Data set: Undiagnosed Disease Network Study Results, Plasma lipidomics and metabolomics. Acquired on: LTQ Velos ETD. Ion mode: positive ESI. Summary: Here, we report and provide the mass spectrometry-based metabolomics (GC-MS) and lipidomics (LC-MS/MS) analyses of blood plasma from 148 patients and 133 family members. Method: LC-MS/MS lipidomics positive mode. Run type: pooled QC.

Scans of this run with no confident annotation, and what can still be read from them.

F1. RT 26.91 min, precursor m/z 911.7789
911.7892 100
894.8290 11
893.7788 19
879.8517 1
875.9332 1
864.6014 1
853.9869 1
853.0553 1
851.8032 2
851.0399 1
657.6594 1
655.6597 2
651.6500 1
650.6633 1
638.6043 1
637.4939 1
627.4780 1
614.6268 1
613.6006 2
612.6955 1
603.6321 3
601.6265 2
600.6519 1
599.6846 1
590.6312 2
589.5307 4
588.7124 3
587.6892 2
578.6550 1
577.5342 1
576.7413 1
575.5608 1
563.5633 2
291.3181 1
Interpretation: Tentative composition C57H103N2O6+. Another ion of the same compound would help confirm this.

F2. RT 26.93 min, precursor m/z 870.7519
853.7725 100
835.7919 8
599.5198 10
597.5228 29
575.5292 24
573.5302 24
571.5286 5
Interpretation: Composition C55H100NO6+; not identified further. A better scan would help confirm this. Much of the strong signal is not assigned to this ion.

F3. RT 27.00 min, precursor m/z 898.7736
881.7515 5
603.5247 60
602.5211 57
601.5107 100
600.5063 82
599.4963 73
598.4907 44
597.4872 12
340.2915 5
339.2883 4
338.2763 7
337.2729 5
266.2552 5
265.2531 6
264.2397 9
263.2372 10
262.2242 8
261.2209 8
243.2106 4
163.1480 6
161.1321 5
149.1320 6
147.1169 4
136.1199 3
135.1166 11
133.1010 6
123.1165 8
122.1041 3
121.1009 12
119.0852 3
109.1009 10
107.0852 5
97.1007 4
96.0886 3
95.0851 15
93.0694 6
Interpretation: Composition C57H102NO6+; not identified further. The selected precursor is its M+2 isotope peak.

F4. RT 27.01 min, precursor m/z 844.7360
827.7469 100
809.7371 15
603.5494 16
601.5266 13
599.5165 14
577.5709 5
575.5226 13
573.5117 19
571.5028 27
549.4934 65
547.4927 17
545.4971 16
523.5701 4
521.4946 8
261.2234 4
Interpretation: Composition C53H98NO6+; not identified further.

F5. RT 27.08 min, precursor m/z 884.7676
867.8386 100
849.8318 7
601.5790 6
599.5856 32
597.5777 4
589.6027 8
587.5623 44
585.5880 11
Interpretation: Tentative composition C56H102NO6+. Much of the strong signal is not assigned to this ion.

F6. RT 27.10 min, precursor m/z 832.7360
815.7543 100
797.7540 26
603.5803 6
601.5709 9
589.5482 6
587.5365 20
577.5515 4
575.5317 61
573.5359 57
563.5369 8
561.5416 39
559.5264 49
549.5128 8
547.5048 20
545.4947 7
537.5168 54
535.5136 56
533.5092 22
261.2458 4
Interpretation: Tentative composition C52H98NO6+.

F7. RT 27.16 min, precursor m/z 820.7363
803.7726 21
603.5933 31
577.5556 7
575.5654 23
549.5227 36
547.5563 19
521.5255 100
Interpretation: Composition C51H98NO6+; not identified further. A better scan would help confirm this.

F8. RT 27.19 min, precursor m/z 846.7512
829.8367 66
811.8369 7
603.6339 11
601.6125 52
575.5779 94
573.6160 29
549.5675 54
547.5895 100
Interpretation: Composition C53H100NO6+; not identified further. A better scan would help confirm this.

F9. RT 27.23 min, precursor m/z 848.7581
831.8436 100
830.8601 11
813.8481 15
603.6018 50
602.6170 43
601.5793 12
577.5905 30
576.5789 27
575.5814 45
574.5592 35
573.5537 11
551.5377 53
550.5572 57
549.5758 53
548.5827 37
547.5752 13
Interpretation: Tentative composition C53H100NO6+. The selected precursor is its M+2 isotope peak.

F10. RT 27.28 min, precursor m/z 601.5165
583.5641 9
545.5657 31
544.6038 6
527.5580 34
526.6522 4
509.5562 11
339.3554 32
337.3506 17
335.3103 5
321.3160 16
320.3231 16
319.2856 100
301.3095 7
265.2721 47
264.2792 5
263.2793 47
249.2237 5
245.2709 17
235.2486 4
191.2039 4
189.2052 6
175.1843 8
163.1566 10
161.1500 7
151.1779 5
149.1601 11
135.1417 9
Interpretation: Tentative composition C39H69O4+. A better scan would help confirm this.

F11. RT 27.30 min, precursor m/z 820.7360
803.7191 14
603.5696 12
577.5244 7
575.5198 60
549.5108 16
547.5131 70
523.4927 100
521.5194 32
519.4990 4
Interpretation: Composition C51H98NO6+; not identified further. A better scan would help confirm this.

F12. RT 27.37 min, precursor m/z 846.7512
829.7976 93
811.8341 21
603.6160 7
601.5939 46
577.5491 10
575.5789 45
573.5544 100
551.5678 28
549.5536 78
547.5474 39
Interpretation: Composition C53H100NO6+; not identified further. A better scan would help confirm this. Much of the strong signal is not assigned to this ion.

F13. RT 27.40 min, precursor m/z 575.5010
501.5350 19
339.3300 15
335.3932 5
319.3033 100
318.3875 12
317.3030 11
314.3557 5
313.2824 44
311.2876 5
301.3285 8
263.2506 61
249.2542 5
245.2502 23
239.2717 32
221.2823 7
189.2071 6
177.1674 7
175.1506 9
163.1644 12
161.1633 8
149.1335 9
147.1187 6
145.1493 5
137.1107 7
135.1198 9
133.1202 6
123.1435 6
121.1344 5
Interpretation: Tentative composition C37H67O4+.

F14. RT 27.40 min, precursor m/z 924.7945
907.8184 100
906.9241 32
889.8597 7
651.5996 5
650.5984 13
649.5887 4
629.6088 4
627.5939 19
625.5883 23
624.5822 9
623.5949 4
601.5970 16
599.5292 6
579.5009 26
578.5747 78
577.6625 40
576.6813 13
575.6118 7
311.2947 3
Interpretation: Tentative composition C59H106NO6+. Class: Glycerolipids. A better scan would help confirm this. Confidence 0.82.
Assigned peaks: 575.6118 C40H79O+ | 577.6625 C41H85+ | 578.5747 C42H74+• | 579.5009 C39H65NO2+• | 625.5883 C43H77O2+ | 649.5887 C45H77O2+ | 650.5984 C45H78O2+•

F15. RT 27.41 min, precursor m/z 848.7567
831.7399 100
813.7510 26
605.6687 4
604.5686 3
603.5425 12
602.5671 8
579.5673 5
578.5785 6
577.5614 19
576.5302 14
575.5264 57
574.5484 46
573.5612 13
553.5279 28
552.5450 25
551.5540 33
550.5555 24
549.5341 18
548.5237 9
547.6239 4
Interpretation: Tentative composition C53H100NO6+. The selected precursor is its M+2 isotope peak.
